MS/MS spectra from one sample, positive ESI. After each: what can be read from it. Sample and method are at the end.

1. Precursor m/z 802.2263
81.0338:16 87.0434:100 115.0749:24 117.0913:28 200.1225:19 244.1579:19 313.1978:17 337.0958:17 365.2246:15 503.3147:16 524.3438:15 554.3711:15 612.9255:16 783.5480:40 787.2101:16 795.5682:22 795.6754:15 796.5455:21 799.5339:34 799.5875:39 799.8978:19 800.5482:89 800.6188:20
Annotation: Low-mass fragments fit 117.0913 C6H13O2+, 87.0434 C4H7O2+, 81.0338 C5H5O+. Eluted at 10.2 min.

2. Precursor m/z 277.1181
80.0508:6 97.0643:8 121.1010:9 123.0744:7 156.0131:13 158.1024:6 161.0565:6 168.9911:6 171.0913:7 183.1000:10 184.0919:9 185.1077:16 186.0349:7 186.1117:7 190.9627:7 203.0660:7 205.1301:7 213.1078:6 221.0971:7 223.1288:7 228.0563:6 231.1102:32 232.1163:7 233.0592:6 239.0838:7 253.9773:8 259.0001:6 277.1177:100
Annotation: Low-mass fragments fit 171.0913 C11H11N2+, 121.1010 C9H13+. Eluted at 2.4 min.

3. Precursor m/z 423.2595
86.0955:6[C5H12N+] 98.0610:5 123.0527:6 139.0359:9 141.0928:6 183.1514:26 184.1259:7 195.1089:7[C5H15N4O4+] 209.0863:7[C5H13N4O5+] 211.1468:67[C16H19+] 213.1234:66[C10H17N2O3+] 214.1245:6 223.0983:7 233.0540:7 233.0809:26[C13H13O4+] 257.8809:9 285.0992:6 308.1934:11 310.1792:37[C20H24NO2+] 311.1784:13 337.1064:10 349.1729:7[C18H25N2O5+ (loss of C3H10N2)] 350.1063:9 397.0695:9 405.1323:6 421.1543:7 421.1964:6 423.2568:100[precursor]
Annotation: C21H35N4O5+; most likely C21H34N4O5 as [M+H]+. No structure assigned. Eluted at 1.9 min.
Possible structures for C21H34N4O5 [M+H]+ (probability): 0.06 CC(C)CC(N)C(=O)N1CCCC1C(=O)N1CCCC1C(=O)N1CCCC1C(=O)O (in silico); 0.05 CCC(C)C(N)C(=O)N1CCCC1C(=O)N1CCCC1C(=O)N1CCCC1C(=O)O (in silico); 0.89 none of these

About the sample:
Organism: Homo sapiens
Acquired on: maXis
Material: feces
Project: Danone fermentation study
